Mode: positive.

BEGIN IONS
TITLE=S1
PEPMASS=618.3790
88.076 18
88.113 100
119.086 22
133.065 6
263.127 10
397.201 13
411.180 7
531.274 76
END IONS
By mass alone: 119.086 C9H11+, 88.076 C4H10NO+. tR 2.0 min.

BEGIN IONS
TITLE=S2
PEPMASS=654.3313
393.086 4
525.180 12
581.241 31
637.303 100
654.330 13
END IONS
Peaks explained: 637.303 C33H51O8P2+, 581.241 C29H43O8P2+, 525.180 C25H35O8P2+, 393.086 C15H23O8P2+. [M+NH4]+ of C33H50O8P2; best candidate, uncertain: CC(C)(C)c1ccc(OP2(=O)OCC3(CO2)COP(=O)(Oc2ccc(C(C)(C)C)cc2C(C)(C)C)OC3)c(C(C)(C)C)c1. Estimated probability 0.63. tR 2.7 min.
Ranked candidates for C33H50O8P2 [M+NH4]+: CC(C)(C)c1ccc(OP2(=O)OCC3(CO2)COP(=O)(Oc2ccc(C(C)(C)C)cc2C(C)(C)C)OC3)c(C(C)(C)C)c1 (63%) | none of these (37%)

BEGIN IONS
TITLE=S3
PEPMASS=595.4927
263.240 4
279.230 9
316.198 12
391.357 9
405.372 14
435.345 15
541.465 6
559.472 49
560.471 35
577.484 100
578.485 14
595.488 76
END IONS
Assigned ions: 577.484 C36H65O5+, 559.472 C36H63O4+, 435.345 C27H47O4+, 405.372 C27H49O2+. C36H67O6+; most likely C36H66O6 as [M+H]+. No structure assigned. Estimated probability 0.86. tR 2.4 min.

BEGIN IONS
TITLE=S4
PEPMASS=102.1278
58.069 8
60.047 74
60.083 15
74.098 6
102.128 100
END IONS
Best ion formula, uncertain: C6H16N+. tR 2.8 min.

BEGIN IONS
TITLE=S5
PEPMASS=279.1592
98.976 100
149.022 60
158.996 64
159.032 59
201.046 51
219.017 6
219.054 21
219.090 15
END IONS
Likely calcium adduct ion: CaC10H27N2O4+. Estimated probability 0.73. tR 3.6 min.

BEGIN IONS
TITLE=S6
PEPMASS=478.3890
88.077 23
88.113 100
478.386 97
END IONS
Best ion formula, uncertain: C29H52NO4+. Class: Steroids and steroid derivatives. Estimated probability 0.78. tR 3.4 min.

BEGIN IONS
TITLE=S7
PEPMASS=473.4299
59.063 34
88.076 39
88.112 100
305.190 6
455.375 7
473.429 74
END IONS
By mass alone: 88.112 C5H14N+, 88.076 C4H10NO+. tR 3.0 min.

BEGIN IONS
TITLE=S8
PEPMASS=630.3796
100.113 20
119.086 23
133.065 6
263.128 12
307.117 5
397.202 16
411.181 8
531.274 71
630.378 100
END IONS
Tentative formulas, best first: C39H52NO6+ (95% of fragment height). By mass alone: 119.086 C9H11+, 100.113 C6H14N+. tR 2.2 min.

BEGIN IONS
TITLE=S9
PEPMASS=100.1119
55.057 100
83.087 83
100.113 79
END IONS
Best ion formula, uncertain: C6H14N+. A better scan would help confirm this. tR 1.3 min.

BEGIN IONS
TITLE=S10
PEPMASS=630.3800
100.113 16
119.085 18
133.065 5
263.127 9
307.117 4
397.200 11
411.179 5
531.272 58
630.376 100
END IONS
Tentative formulas, best first: C39H52NO6+ (100% of fragment height). By mass alone: 119.085 C9H11+, 100.113 C6H14N+. tR 2.0 min.

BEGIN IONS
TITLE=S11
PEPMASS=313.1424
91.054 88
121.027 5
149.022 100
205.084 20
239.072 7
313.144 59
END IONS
[M+H]+ of C19H20O4; probably Benzyl butyl phthalate, CCCCOC(=O)c1ccccc1C(=O)OCc1ccccc1 or a near isomer. Class: Benzene and substituted derivatives. Estimated probability 0.81. tR 3.1 min.
Ranked candidates for C19H20O4 [M+H]+: Benzyl butyl phthalate, CCCCOC(=O)c1ccccc1C(=O)OCc1ccccc1 (45%) | none of these (55%)

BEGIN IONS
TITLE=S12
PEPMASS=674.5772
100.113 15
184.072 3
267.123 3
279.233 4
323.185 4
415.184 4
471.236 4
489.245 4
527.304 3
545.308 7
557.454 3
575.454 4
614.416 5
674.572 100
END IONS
Best ion formula, uncertain: C42H76NO5+. A better scan would help confirm this. tR 2.5 min.

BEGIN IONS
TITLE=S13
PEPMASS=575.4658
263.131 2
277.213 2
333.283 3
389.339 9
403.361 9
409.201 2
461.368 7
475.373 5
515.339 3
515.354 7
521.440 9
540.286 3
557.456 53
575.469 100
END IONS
Best ion formula, uncertain: C36H63O5+. A better scan would help confirm this. Estimated probability 0.86. tR 2.6 min.

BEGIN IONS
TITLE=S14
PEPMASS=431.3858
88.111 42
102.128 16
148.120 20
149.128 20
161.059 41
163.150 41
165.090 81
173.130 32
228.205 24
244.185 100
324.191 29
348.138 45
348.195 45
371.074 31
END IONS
By mass alone: 149.128 C6H17N2O2+, 102.128 C6H16N+, 88.111 C5H14N+. tR 3.0 min.

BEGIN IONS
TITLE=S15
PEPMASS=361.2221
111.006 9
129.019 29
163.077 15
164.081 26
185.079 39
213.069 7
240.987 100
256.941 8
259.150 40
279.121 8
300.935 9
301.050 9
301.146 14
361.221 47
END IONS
The ion is C18H33O7+. A better scan would help confirm this. tR 1.2 min.

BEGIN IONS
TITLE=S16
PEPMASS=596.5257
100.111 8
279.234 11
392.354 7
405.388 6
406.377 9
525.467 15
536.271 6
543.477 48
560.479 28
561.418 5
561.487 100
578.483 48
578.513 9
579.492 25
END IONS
Best ion formula, uncertain: C36H70NO5+. A better scan would help confirm this. Estimated probability 0.73. tR 2.5 min.

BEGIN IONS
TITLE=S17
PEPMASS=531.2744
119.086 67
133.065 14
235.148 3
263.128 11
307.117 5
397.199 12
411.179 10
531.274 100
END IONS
Best ion formula, uncertain: C33H39O6+. Another ion of the same compound would help confirm this. Estimated probability 0.80. tR 2.6 min.

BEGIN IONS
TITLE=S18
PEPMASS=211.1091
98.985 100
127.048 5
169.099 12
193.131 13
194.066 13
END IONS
C8H20O4P+; most likely C8H19O4P as [M+H]+. No structure assigned. Estimated probability 0.83. tR 1.2 min.
Ranked candidates for C8H19O4P [M+H]+: Di-n-butyl phosphate, CCCCOP(=O)(O)OCCCC (38%) | dibutan-2-yl hydrogen phosphate, CCC(C)OP(=O)(O)OC(C)CC (5%) | Octyl dihydrogen phosphate, CCCCCCCCOP(=O)(O)O (3%) | none of these (54%)

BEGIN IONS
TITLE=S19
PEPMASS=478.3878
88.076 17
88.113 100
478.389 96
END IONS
Best ion formula, uncertain: C29H52NO4+. Class: Steroids and steroid derivatives. Estimated probability 0.66. tR 3.7 min.

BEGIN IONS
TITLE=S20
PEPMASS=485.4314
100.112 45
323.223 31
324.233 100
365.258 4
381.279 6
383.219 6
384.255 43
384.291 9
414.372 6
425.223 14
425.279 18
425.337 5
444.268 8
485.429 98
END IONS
Best ion formula, uncertain: C28H57N2O4+. A better scan would help confirm this. tR 3.1 min.

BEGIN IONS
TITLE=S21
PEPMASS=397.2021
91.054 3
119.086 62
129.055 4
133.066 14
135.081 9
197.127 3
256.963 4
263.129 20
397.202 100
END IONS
The ion is C24H29O5+. Estimated probability 0.94. tR 2.7 min.
Ranked candidates for C24H30O6 [M+H-H2O]+: Dimethyldibenzylidene sorbitol, Cc1ccc(C2OC3COC(c4ccc(C)c(C)c4)OC3C(C(O)CO)O2)cc1C (21%) | Cc1ccc(C)c(C2OC3COC(c4cc(C)ccc4C)OC3C(C(O)CO)O2)c1 (4%) | none of these (75%)

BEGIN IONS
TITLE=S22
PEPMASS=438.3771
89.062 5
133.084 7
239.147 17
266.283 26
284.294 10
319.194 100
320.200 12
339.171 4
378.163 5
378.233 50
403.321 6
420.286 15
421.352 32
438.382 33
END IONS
The ion is C23H52NO6+. A better scan would help confirm this. tR 1.9 min.

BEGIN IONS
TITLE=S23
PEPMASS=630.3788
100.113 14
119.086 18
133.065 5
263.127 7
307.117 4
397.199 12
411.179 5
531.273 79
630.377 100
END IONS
Tentative formulas, best first: C39H52NO6+ (100% of fragment height); C32H57NO9P+ (100% of fragment height). By mass alone: 119.086 C9H11+, 100.113 C6H14N+. tR 2.6 min.

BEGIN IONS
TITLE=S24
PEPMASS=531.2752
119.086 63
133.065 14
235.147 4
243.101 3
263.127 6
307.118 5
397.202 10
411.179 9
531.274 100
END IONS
Best ion formula, uncertain: C33H39O6+. Another ion of the same compound would help confirm this. Estimated probability 0.88. tR 2.1 min.

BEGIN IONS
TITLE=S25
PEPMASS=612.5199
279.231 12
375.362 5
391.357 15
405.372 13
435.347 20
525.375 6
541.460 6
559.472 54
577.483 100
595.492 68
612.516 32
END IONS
Peaks explained: 595.492 C36H67O6+, 577.483 C36H65O5+, 559.472 C36H63O4+. C36H70NO6+; most likely C36H66O6 as [M+NH4]+. No structure assigned. Estimated probability 0.86. tR 2.3 min.

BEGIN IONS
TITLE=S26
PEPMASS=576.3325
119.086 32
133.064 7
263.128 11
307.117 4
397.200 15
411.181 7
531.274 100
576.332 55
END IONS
Tentative formulas, best first: C35H46NO6+ (100% of fragment height). Precursor loses C2H7N to 531.274. By mass alone: 119.086 C9H11+. tR 2.8 min.

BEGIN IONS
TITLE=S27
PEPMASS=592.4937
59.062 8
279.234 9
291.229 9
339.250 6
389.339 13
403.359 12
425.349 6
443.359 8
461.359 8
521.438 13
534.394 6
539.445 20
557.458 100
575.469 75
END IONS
C36H66NO5+; most likely C36H62O5 as [M+NH4]+. No structure assigned. Estimated probability 0.89. tR 2.3 min.

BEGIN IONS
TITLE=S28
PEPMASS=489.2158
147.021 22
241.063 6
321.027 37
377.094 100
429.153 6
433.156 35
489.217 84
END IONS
Best ion formula, uncertain: C23H39O7P2+. Another ion of the same compound would help confirm this. Estimated probability 0.65. tR 2.2 min.

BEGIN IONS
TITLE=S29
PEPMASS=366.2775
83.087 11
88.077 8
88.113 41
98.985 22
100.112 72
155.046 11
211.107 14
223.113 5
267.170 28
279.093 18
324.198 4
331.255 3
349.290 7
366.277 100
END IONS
By mass alone: 100.112 C6H14N+, 88.113 C5H14N+. tR 1.2 min.

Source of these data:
Run type: pooled QC
Method: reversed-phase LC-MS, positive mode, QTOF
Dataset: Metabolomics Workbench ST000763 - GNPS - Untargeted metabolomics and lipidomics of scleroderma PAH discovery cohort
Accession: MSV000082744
